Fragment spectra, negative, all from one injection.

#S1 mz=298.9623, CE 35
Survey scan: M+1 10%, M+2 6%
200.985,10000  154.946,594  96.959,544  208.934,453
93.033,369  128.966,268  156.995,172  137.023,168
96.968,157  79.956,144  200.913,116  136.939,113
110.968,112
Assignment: Reads as inorganic or metal-containing ion. It comes off at 616 s.

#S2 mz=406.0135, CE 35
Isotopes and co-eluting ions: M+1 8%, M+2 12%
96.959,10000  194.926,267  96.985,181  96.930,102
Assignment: Reads as inorganic or metal-containing ion. It comes off at 629 s.

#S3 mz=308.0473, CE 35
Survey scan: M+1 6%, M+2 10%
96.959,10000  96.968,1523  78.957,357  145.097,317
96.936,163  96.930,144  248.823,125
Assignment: Reads as inorganic or metal-containing ion. It comes off at 635 s.

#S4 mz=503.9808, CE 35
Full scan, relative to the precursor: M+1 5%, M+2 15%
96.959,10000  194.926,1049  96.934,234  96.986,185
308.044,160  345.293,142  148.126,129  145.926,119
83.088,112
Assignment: Reads as inorganic or metal-containing ion. It comes off at 636 s.

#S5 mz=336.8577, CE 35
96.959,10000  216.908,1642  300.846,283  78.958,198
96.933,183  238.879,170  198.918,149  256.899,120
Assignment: Reads as inorganic or metal-containing ion. The spectrum may be mixed. It comes off at 642 s.

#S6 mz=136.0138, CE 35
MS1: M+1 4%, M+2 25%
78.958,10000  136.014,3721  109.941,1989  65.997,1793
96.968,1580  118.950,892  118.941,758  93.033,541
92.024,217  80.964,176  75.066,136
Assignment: Reads as inorganic or metal-containing ion. It comes off at 652 s.

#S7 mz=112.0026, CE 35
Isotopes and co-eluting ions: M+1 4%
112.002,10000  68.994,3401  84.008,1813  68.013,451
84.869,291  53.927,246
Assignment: Mass differences fit CO to 84.008, CO2 to 68.013. It comes off at 752 s.

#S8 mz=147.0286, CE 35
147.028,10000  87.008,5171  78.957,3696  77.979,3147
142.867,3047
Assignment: Reads as inorganic or metal-containing ion. The spectrum may be mixed. It comes off at 828 s.

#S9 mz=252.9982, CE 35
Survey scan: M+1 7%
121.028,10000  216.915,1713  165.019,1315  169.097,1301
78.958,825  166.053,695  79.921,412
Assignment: Likely Pyromellitic acid, O=C(O)c1cc(C(=O)O)c(C(=O)O)cc1C(=O)O (C10H6O8, [M-H]-). Some main peaks are unassigned, so the spectrum may be mixed. It comes off at 863 s.

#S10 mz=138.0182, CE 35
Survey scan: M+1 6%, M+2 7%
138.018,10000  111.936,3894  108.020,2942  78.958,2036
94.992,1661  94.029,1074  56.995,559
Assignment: Mass differences fit CO2 to 94.029. Low-mass fragments fit 108.020 C4H2N3O-. It comes off at 891 s.

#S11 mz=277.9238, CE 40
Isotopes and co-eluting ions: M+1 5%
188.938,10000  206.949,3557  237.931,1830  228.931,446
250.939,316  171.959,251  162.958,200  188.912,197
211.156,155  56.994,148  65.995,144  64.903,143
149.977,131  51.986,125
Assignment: Reads as inorganic or metal-containing ion. It comes off at 1072 s.

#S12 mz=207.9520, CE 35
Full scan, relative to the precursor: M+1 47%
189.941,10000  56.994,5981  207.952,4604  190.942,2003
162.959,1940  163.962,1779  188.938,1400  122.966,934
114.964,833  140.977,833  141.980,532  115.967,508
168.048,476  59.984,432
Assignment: Reads as inorganic or metal-containing ion. It comes off at 1075 s.

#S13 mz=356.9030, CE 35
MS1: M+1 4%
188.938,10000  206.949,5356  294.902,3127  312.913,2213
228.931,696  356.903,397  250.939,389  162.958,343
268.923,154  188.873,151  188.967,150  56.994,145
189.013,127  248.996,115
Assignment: Reads as inorganic or metal-containing ion. It comes off at 1078 s.

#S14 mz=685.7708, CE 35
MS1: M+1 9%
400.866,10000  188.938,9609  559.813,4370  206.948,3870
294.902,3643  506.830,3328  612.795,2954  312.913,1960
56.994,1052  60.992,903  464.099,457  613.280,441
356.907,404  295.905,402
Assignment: Reads as inorganic or metal-containing ion. It comes off at 1088 s.

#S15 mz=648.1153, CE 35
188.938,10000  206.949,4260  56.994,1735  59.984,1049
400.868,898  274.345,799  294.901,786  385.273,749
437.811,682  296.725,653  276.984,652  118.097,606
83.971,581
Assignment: Reads as inorganic or metal-containing ion. It comes off at 1100 s.

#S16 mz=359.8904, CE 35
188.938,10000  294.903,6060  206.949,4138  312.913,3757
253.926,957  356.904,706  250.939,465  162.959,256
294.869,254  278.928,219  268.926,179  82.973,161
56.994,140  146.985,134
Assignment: Reads as inorganic or metal-containing ion. It comes off at 1103 s.

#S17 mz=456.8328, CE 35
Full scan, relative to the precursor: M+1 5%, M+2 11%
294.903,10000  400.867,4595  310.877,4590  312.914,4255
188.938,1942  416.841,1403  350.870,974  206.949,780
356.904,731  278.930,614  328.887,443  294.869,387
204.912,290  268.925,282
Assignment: Reads as inorganic or metal-containing ion. It comes off at 1144 s.

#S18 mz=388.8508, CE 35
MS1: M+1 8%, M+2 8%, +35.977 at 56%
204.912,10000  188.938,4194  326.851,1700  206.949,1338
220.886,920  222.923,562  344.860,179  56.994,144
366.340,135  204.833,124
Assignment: Reads as inorganic or metal-containing ion. It comes off at 1145 s.

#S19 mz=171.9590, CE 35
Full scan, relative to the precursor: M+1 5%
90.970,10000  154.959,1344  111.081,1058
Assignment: Reads as inorganic or metal-containing ion. It comes off at 1161 s.

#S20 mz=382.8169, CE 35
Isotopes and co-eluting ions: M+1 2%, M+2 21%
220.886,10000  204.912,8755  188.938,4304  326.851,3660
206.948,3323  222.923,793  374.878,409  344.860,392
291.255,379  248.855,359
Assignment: Reads as inorganic or metal-containing ion. It comes off at 1175 s.

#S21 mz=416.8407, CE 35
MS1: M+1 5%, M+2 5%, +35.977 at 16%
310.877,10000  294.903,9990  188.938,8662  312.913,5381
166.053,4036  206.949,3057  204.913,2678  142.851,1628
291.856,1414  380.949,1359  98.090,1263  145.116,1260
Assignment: Reads as inorganic or metal-containing ion. It comes off at 1218 s.

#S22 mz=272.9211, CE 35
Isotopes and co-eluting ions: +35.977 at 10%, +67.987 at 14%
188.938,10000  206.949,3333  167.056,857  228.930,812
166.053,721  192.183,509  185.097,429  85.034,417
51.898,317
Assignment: Reads as inorganic or metal-containing ion. It comes off at 1218 s.

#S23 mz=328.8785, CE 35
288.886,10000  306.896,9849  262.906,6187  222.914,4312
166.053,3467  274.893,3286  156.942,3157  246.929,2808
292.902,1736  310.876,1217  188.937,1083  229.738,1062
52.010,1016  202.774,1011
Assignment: Reads as inorganic or metal-containing ion. It comes off at 1236 s.

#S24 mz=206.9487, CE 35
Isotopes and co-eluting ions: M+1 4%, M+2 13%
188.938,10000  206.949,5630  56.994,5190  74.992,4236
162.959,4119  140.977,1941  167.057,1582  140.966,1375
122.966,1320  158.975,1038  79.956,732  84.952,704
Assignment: Mass differences fit H2O to 188.938, CO2 to 162.959. It comes off at 1250 s.

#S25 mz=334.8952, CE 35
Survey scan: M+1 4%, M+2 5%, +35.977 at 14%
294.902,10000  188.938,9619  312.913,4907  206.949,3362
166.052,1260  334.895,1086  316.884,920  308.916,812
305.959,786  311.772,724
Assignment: Reads as inorganic or metal-containing ion. It comes off at 1261 s.

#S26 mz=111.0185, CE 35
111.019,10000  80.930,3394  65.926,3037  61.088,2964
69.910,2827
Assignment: Reads as inorganic or metal-containing ion. It comes off at 1271 s.

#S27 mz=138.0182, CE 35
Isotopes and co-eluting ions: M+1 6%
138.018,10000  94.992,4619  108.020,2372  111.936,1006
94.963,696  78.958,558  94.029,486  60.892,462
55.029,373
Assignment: Mass differences fit CO2 to 94.029. Low-mass fragments fit 108.020 C4H2N3O-. It comes off at 1293 s.

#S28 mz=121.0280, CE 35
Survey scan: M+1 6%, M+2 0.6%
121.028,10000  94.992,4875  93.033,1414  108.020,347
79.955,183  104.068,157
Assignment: Mass differences fit CO to 93.033. Low-mass fragments fit 108.020 C4H2N3O-. It comes off at 1375 s.

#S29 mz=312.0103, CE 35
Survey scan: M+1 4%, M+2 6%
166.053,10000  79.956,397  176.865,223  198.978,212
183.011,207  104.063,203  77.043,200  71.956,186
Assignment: Candidate ion formulas, none certain: C11H10N3O4S2-, score 0.09. It comes off at 1400 s.

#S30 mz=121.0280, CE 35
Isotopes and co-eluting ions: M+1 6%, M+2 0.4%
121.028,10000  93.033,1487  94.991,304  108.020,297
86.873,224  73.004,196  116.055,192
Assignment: Mass differences fit CO to 93.033. Low-mass fragments fit 108.020 C4H2N3O-. It comes off at 1598 s.

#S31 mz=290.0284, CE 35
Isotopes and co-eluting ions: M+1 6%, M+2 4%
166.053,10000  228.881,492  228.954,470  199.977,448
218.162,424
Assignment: Candidate ion formulas, none certain: C13H13BrN3-, score 0.48. It comes off at 1598 s.

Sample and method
Species: Mus musculus
Mass spectrometer: Thermo Q Exactive Orbitrap
Genotype: Akita diabetic dam
Material: fetal heart
Health: diabetic pregnancy (hyperglycemic)
Time: embryonic day 10
Treatment: 13C-glucose infusion of dam for 3 hours
Project: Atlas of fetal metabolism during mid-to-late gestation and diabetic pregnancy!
